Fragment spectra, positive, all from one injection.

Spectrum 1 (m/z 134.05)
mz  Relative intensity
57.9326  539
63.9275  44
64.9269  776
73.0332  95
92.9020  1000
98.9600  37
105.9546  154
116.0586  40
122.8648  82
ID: Likely inorganic or metal-containing ion. Estimated probability 0.80. Observed at 1101 s.

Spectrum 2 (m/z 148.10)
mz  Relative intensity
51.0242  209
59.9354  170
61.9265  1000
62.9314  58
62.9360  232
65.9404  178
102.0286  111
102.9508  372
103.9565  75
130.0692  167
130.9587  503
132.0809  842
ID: Likely inorganic or metal-containing ion. Estimated probability 0.80. Observed at 1102 s.

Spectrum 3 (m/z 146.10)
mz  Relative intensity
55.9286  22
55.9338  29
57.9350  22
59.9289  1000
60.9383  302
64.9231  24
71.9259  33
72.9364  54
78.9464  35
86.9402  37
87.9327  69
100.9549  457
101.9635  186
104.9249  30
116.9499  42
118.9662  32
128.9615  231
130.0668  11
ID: Likely inorganic or metal-containing ion. Estimated probability 0.80. Observed at 1102 s.

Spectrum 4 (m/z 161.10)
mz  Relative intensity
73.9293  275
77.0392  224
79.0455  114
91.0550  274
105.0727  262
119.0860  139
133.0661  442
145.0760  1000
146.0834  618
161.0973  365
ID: No confident match or formula. Observed at 1102 s.

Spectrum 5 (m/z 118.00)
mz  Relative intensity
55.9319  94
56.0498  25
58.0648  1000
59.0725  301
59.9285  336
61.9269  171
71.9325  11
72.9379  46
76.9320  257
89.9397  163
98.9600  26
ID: Likely inorganic or metal-containing ion. A better scan would help confirm this. Estimated probability 0.78. Observed at 1102 s.

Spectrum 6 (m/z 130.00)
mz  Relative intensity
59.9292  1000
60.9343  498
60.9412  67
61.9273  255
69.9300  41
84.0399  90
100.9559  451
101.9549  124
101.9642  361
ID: Likely inorganic or metal-containing ion. Estimated probability 0.80. Observed at 1103 s.

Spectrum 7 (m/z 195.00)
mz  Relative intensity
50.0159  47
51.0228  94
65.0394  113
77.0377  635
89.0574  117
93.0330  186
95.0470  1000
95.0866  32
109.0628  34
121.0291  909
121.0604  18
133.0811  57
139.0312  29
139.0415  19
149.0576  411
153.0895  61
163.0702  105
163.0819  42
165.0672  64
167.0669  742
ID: Unknown. Observed at 1103 s.

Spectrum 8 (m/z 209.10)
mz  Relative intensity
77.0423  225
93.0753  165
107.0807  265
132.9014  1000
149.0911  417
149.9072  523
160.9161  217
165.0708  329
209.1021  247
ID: Likely inorganic or metal-containing ion. A better scan would help confirm this. Estimated probability 0.78. Observed at 1103 s.

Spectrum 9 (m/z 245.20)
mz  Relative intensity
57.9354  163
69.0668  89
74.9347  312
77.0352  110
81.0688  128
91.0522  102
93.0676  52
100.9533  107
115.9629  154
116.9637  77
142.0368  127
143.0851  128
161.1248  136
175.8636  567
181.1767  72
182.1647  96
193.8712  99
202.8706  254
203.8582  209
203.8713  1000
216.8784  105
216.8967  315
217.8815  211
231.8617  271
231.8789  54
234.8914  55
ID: Likely inorganic or metal-containing ion. A better scan would help confirm this. Estimated probability 0.78. Observed at 1103 s.

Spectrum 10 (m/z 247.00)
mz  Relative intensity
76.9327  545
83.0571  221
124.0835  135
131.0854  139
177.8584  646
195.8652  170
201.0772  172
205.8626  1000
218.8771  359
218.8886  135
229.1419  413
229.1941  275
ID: Likely inorganic or metal-containing ion. A better scan would help confirm this. Estimated probability 0.78. Observed at 1103 s.

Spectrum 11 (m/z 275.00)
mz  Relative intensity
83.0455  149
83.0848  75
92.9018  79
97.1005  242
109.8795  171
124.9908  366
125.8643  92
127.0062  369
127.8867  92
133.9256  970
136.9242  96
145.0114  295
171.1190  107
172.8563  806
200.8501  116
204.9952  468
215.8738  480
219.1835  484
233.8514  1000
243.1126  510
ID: Likely inorganic or metal-containing ion. A better scan would help confirm this. Estimated probability 0.78. Observed at 1103 s.

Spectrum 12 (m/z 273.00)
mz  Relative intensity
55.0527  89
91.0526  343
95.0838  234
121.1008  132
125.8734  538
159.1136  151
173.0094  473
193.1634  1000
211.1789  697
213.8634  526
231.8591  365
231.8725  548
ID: Likely inorganic or metal-containing ion. A better scan would help confirm this. Estimated probability 0.78. Observed at 1103 s.

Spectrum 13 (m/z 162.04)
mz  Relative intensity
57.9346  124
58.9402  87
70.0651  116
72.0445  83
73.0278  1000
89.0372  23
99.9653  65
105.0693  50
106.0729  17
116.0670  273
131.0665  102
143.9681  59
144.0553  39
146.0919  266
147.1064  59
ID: Small ions: 72.0445 C3H6NO+. Observed at 1104 s.

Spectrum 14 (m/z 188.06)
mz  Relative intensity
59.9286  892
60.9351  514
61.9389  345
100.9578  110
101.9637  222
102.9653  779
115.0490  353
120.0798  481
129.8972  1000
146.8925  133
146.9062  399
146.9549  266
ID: Likely inorganic or metal-containing ion. Estimated probability 0.80. Observed at 1104 s.

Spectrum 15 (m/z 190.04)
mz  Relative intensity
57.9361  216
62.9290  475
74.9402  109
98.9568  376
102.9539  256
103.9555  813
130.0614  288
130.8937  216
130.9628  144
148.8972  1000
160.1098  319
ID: Likely inorganic or metal-containing ion. A better scan would help confirm this. Estimated probability 0.78. Observed at 1104 s.

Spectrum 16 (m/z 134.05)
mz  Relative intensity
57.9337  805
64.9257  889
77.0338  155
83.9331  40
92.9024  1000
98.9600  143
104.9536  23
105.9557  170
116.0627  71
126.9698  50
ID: Likely inorganic or metal-containing ion. Estimated probability 0.80. Observed at 1104 s.

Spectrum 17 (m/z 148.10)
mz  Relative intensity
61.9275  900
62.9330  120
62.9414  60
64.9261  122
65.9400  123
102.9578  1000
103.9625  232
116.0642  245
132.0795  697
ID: Likely inorganic or metal-containing ion. Estimated probability 0.80. Observed at 1104 s.

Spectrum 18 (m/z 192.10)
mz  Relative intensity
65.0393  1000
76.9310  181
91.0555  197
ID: Likely inorganic or metal-containing ion. A better scan would help confirm this. Estimated probability 0.78. Observed at 1104 s.

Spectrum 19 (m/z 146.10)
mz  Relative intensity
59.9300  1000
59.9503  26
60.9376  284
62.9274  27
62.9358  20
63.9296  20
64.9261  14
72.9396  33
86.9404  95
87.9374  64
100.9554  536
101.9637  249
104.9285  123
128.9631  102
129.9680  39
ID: Likely inorganic or metal-containing ion. Estimated probability 0.80. Observed at 1104 s.

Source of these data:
Source: Mus musculus
Mass spectrometer: ABI Sciex 5600 TripleTOF
Study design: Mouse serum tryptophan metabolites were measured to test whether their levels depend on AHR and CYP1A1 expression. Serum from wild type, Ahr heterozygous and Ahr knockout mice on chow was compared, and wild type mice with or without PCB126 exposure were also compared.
This injection: treatment: none (chow diet); material: serum; genotype: wild type; chromatography: Reversed phase; ACQUITY UPLC BEH C18 (100 x 2.1mm,1.7um)
Study: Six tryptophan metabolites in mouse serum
